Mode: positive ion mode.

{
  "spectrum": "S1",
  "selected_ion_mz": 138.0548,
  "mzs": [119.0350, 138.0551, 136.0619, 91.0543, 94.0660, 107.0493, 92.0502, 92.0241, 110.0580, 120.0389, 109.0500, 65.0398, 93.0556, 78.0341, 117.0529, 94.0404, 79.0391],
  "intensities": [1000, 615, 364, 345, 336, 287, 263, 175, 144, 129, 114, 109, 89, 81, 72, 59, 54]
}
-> Composition C7H8NO2+; not identified further. A better scan would help confirm this. Retention time: 18 s.

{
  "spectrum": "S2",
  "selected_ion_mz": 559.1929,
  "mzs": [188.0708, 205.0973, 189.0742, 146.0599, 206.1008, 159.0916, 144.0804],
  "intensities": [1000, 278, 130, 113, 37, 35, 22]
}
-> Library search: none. Formula candidates: C27H31N2O11+ (score 0.09, explains 97%). Retention time: 56 s.

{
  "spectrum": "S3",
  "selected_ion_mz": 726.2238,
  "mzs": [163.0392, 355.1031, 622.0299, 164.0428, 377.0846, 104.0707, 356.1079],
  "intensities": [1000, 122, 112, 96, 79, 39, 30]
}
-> Likely Chlorogenic Acid, O=C(C=Cc1ccc(O)c(O)c1)OC1CC(O)(C(=O)O)CC(O)C1O (C16H18O9, [2M+NH4]+). Likely class: Cinnamic acids and derivatives. Another ion of the same compound would help confirm this. (p = 0.77). Retention time: 58 s.
Peak formulas, by exact mass: 377.0846: C18H17O9+ | 355.1031: C16H19O9+ | 163.0392: C9H7O3+ caffeoyl acylium

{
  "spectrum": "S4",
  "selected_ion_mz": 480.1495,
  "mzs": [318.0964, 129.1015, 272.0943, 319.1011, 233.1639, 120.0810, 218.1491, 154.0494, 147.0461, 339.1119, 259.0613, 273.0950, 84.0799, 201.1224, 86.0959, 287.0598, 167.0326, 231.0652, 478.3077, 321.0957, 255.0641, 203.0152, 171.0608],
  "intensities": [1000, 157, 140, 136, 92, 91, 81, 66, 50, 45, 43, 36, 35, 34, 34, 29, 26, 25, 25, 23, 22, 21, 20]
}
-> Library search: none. Formula: undetermined. Mass differences fit C6H10O5 to 318.0964. Small ions: 120.0810 C8H10N+. Retention time: 113 s.

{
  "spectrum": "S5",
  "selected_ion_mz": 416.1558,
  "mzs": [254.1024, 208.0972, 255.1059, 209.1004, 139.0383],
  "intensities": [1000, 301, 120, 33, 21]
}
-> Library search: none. Formula candidates: C18H26NO10+ (score 0.71, explains 90%). The first would be C18H22O10 as [M+NH4]+. Assuming C18H26NO10+: fragments: 254.1024 C12H16NO5+, 208.0972 C11H14NO3+. Mass differences fit C6H10O5 to 254.1024. Retention time: 118 s.

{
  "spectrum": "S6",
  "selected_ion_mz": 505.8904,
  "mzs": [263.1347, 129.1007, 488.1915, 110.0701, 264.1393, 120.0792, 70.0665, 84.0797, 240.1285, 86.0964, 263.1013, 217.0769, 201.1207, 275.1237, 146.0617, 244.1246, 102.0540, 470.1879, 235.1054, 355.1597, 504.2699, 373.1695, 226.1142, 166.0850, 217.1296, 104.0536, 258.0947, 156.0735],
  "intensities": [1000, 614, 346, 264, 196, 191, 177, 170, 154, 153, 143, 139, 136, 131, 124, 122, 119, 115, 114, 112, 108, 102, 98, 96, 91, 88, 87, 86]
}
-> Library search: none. Formula: undetermined. Small ions: 102.0540 C4H8NO2+, 86.0964 C5H12N+, 84.0797 C5H10N+. Possible markers: 86.0964 (leucine or isoleucine immonium), 84.0797 (lysine or pipecolate immonium). Retention time: 230 s.

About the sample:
Organism or sample type: Solanum tuberosum
MS platform: maXis
Preparation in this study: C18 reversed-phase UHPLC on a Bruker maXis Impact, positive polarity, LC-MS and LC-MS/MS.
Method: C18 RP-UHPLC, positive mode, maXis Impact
Dataset: Food potato 2018
Keywords: Food, potato
